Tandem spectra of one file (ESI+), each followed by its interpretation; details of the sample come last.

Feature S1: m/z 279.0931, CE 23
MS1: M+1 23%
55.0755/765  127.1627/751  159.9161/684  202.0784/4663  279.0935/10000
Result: Ion formula probably C18H16OP+. It comes off at 30 s.

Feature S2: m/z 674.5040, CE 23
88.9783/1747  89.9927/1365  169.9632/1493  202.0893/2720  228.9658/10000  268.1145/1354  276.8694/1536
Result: Likely inorganic or metal-containing ion. Estimated probability 0.65. The spectrum may be mixed. It comes off at 34 s.

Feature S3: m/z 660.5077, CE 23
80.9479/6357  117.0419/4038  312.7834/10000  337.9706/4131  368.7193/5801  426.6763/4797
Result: Likely inorganic or metal-containing ion. Estimated probability 0.65. The spectrum may be mixed. It comes off at 86 s.

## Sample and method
Species: Homo sapiens
Acquired on: Thermo Orbitrap Exploris 240
Treatment: mock infection
Strain: HFF-hTERT fibroblasts
Time: 72 hours post infection
Material: cultured fibroblast cells
Sample: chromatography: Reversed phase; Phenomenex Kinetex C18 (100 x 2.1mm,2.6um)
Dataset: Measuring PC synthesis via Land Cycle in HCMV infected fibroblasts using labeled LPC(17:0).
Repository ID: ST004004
